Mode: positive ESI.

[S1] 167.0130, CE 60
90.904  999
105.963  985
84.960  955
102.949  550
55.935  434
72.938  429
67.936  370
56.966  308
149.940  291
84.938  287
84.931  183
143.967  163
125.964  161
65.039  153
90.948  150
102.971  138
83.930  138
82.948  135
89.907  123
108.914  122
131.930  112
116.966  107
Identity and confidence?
Likely inorganic or metal-containing ion. (p = 0.80) The spectrum may be mixed. Retention 0.0 min.

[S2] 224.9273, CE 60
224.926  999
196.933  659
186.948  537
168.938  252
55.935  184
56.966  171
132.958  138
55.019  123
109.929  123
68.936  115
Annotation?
Likely inorganic or metal-containing ion. (p = 0.65). Retention 0.7 min.

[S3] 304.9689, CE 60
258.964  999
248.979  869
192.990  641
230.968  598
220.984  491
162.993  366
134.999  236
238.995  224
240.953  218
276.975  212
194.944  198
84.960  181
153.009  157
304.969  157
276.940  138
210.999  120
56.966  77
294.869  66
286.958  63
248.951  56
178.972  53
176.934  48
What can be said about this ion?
Likely inorganic or metal-containing ion. (p = 0.65). Retention 1.2 min.

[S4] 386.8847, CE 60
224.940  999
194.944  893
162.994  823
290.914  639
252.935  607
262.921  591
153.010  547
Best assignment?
Likely inorganic or metal-containing ion. (p = 0.65). Retention 1.3 min.

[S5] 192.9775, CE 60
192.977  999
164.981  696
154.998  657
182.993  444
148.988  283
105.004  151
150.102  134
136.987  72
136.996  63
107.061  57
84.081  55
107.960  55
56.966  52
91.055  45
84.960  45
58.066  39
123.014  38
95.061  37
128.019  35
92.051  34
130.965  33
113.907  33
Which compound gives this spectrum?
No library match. Formula: undetermined. Mass differences fit CO2 to 148.988. Retention 1.3 min.

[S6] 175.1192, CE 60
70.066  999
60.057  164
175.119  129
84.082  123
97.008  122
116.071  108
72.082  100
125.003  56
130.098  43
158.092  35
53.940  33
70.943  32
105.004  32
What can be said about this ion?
[M+H]+ of C6H14N4O2, probably Arginine, NC(N)=NCCCC(N)C(=O)O. Class: Carboxylic acids and derivatives. (p = 0.86). Retention 1.4 min.
Possible structures for C6H14N4O2 [M+H]+ (probability): 0.86 Arginine, NC(N)=NCCCC(N)C(=O)O; 0.14 not listed
Assigned peaks: 70.066 C4H8N+ (loss of C2H7N3O2); 72.082 C4H10N+ (loss of C2H5N3O2); 84.082 C5H10N+ (loss of CH5N3O2); 116.071 C5H10NO2+ (*CCCC(N)C(=O)O); 130.098 C5H12N3O+ (loss of CH3NO); 175.119 precursor

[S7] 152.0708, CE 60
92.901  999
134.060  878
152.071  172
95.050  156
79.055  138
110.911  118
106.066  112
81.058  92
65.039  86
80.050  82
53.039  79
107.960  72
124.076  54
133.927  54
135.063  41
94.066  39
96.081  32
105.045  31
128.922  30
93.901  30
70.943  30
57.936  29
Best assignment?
Ion formula C8H10NO2+; adduct and structure open. (p = 1.00). Retention 1.5 min.
Possible structures (probability): 0.28 pyridoxine, Cc1ncc(CO)c(CO)c1O as [M+H-H2O]+; 0.05 2-Amino-3-methylbenzoic acid, Cc1cccc(C(=O)O)c1N as [M+H]+; 0.67 not listed
Assigned peaks: 53.039 C4H5+ (loss of C4H5NO2); 65.039 C5H5+ (loss of C3H5NO2); 79.055 C6H7+ (loss of C2H3NO2); 80.050 C5H6N+ (loss of C3H4O2); 95.050 C6H7O+ (loss of C2H3NO); 106.066 C7H8N+ (loss of CH2O2); 124.076 C7H10NO+ (loss of CO); 134.060 C8H8NO+ (loss of H2O); 152.071 precursor

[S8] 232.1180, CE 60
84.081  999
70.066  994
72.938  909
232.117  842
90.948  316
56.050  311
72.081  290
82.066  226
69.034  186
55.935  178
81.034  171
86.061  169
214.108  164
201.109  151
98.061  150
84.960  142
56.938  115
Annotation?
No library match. Formula: undetermined. Mass differences fit H2O to 214.108, C6H10O4 to 86.061, C6H10O5 to 70.066. Fragments with one fitting formula: 98.061 C5H8NO+, 84.081 C5H10N+, 82.066 C5H8N+, 72.081 C4H10N+, 70.066 C4H8N+, 69.034 C4H5O+. Retention 1.8 min.

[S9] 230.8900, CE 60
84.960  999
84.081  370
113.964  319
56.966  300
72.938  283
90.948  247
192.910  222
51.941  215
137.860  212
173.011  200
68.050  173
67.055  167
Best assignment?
Likely inorganic or metal-containing ion. (p = 0.65). Retention 2.0 min.

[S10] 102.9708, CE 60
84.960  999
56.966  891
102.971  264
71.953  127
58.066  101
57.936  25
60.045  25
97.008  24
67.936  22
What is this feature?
Likely inorganic or metal-containing ion. (p = 0.80). Retention 2.3 min.

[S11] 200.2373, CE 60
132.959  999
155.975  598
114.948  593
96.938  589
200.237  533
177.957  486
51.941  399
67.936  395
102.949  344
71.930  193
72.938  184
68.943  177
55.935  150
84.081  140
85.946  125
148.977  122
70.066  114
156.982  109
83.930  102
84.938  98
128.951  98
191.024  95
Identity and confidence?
Best ion formula, uncertain: C13H30N+. The call may need more than this one scan. Some main peaks are unassigned, so the spectrum may be mixed. Retention 2.5 min.

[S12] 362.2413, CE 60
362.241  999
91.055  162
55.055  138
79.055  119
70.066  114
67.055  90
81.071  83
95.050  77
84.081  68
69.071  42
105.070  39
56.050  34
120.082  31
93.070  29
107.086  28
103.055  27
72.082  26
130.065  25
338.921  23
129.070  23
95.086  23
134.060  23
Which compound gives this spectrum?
Ion C18H33N3NaO3+, likely [M+Na]+ of C18H33N3O3; structure open. Another ion of the same compound would help confirm this. (p = 0.71). Retention 3.4 min.
Assigned peaks: 55.055 C4H7+; 56.050 C3H6N+; 67.055 C5H7+; 69.071 C5H9+; 70.066 C4H8N+; 72.082 C4H10N+; 79.055 C6H7+; 81.071 C6H9+; 84.081 C5H10N+; 91.055 C7H7+; 93.070 C7H9+; 95.050 C6H7O+; 95.086 C7H11+; 103.055 C8H7+; 105.070 C8H9+; 107.086 C8H11+; 120.082 C8H10N+; 129.070 C10H9+; 130.065 C9H8N+; 134.060 C8H8NO+; 362.241 precursor

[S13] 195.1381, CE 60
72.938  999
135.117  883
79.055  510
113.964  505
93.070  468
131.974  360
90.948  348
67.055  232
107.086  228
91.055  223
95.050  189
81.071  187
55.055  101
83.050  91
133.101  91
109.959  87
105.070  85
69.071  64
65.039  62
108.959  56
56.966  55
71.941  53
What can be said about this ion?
Ion formula C12H19O2+; adduct and structure open. (p = 1.00). Retention 3.6 min.
Assigned peaks: 55.055 C4H7+ (loss of C8H12O2); 65.039 C5H5+ (loss of C7H14O2); 67.055 C5H7+ (loss of C7H12O2); 69.071 C5H9+ (loss of C7H10O2); 79.055 C6H7+ (loss of C6H12O2); 81.071 C6H9+ (loss of C6H10O2); 83.050 C5H7O+ (loss of C7H12O); 91.055 C7H7+ (loss of C5H12O2); 93.070 C7H9+ (loss of C5H10O2); 95.050 C6H7O+ (loss of C6H12O); 105.070 C8H9+ (loss of C4H10O2); 107.086 C8H11+ (loss of C4H8O2); 133.101 C10H13+ (loss of C2H6O2); 135.117 C10H15+ (loss of C2H4O2)

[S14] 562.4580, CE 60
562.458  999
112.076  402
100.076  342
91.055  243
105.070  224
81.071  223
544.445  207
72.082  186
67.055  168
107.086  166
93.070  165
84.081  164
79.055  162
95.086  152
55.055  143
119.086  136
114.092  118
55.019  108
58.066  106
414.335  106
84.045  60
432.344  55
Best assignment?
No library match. Formula candidates: C33H60N3O4+ 0.86; C31H65NO5P+ 0.11. Top candidate: [M+H]+ of C33H59N3O4. If C33H60N3O4+: assigned ions: 414.335 C22H44N3O4+, 119.086 C9H11+, 114.092 C6H12NO+, 112.076 C6H10NO+, 107.086 C8H11+, 105.070 C8H9+, 100.076 C5H10NO+, 95.086 C7H11+, 93.070 C7H9+, 91.055 C7H7+, 84.081 C5H10N+, 84.045 C4H6NO+, 81.071 C6H9+, 79.055 C6H7+, 72.082 C4H10N+, 67.055 C5H7+, 58.066 C3H8N+, 55.055 C4H7+, 55.019 C3H3O+. Retention 4.0 min.

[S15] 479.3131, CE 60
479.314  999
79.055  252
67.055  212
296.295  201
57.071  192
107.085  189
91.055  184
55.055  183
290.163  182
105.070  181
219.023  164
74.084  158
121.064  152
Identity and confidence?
Best ion formula, uncertain: C29H44NaO4+. Another ion of the same compound would help confirm this. (p = 0.89). Retention 7.5 min.
Assigned peaks: 55.055 C4H7+; 57.071 C4H9+; 67.055 C5H7+; 79.055 C6H7+; 91.055 C7H7+; 105.070 C8H9+; 107.085 C8H11+; 479.314 precursor

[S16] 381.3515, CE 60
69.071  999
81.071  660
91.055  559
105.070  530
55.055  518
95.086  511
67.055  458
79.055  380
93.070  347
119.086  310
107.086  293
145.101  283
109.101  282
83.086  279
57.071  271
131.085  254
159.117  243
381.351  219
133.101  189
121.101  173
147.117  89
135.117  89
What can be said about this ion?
Best ion formula, uncertain: C28H45+. (p = 0.78). Retention 9.0 min.
Assigned peaks: 55.055 C4H7+; 57.071 C4H9+; 67.055 C5H7+; 69.071 C5H9+; 79.055 C6H7+; 81.071 C6H9+; 83.086 C6H11+; 91.055 C7H7+; 93.070 C7H9+; 95.086 C7H11+; 105.070 C8H9+; 107.086 C8H11+; 109.101 C8H13+; 119.086 C9H11+; 121.101 C9H13+; 131.085 C10H11+; 133.101 C10H13+; 135.117 C10H15+; 145.101 C11H13+; 147.117 C11H15+; 159.117 C12H15+; 381.351 precursor

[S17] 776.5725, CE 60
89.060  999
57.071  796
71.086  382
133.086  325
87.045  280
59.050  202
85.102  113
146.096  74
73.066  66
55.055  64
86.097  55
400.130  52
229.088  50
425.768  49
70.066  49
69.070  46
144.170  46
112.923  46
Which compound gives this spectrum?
Ion C38H82NO14+, likely [M+NH4]+ of C38H78O14; structure open. Class: Organooxygen compounds. (p = 0.89). Retention 9.8 min.
Possible structures for C38H78O14 [M+NH4]+ (probability): 0.47 CCCCCCCCCCCCOCCOCCOCCOCCOCCOCCOCCOCCOCCOCCOCCOCCOCCO; 0.53 not listed
Assigned peaks: 55.055 C4H7+; 57.071 C4H9+; 59.050 C3H7O+; 69.070 C5H9+; 71.086 C5H11+; 73.066 C4H9O+; 85.102 C6H13+; 87.045 C4H7O2+; 89.060 C4H9O2+; 133.086 C6H13O3+; 229.088 C14H13O3+

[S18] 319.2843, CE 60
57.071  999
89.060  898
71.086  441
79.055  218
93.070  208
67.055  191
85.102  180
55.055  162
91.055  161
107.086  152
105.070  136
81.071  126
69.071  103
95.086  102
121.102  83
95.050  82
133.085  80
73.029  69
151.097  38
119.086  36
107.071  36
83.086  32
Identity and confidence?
Likely Triethylene Glycol Monododecyl Ether, CCCCCCCCCCCCOCCOCCOCCO or a close isomer (C18H38O4, [M+H]+). Class: Organooxygen compounds. (p = 0.71). Retention 10.1 min.
Possible structures for C18H38O4 [M+H]+ (probability): 0.71 Triethylene Glycol Monododecyl Ether, CCCCCCCCCCCCOCCOCCOCCO; 0.29 not listed
Assigned peaks: 55.055 C4H7+; 57.071 C4H9+; 67.055 C5H7+; 69.071 C5H9+; 71.086 C5H11+; 73.029 C3H5O2+; 79.055 C6H7+; 81.071 C6H9+; 85.102 C6H13+; 91.055 C7H7+; 93.070 C7H9+; 95.050 C6H7O+; 95.086 C7H11+; 105.070 C8H9+; 107.086 C8H11+; 121.102 C9H13+ (loss of C9H26O4)

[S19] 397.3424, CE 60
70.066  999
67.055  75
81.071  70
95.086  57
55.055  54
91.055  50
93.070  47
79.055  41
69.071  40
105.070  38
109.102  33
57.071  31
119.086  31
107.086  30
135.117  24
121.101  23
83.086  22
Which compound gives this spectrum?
Best ion formula, uncertain: C23H45N2O3+. Class: Carboxylic acids and derivatives. (p = 0.88). Retention 10.2 min.
Assigned peaks: 55.055 C4H7+; 67.055 C5H7+; 69.071 C5H9+; 70.066 C4H8N+; 79.055 C6H7+; 81.071 C6H9+; 91.055 C7H7+; 93.070 C7H9+; 95.086 C7H11+

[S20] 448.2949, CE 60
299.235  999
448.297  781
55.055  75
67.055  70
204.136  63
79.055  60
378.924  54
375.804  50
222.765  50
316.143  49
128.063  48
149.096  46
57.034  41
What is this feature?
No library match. Formula: undetermined. Fragments with one fitting formula: 79.055 C6H7+, 67.055 C5H7+. Retention 10.7 min.

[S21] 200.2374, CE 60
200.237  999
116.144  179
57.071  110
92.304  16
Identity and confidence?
Ion formula C13H30N+; adduct and structure open. Class: Organonitrogen compounds. This scan alone may not settle the call. (p = 0.97). Retention 10.8 min.
Assigned peaks: 57.071 C4H9+ (loss of C9H21N); 116.144 C7H18N+ (loss of C6H12); 200.237 precursor

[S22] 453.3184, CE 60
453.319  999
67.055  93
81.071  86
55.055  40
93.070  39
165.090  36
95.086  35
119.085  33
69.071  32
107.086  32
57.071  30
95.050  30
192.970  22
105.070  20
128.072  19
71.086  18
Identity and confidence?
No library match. Formula: undetermined. Fragments with one fitting formula: 107.086 C8H11+, 95.086 C7H11+, 95.050 C6H7O+, 93.070 C7H9+, 81.071 C6H9+, 71.086 C5H11+, 69.071 C5H9+. Retention 10.9 min.

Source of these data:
Species: Rattus norvegicus
MS platform: Thermo Q Exactive Orbitrap
Preparation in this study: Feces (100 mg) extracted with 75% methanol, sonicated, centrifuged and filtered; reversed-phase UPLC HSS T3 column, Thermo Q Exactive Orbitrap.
Material: feces
Treatment: Rhododendron molle extract
Health: CCl4-induced liver fibrosis
Time: 2 weeks
Run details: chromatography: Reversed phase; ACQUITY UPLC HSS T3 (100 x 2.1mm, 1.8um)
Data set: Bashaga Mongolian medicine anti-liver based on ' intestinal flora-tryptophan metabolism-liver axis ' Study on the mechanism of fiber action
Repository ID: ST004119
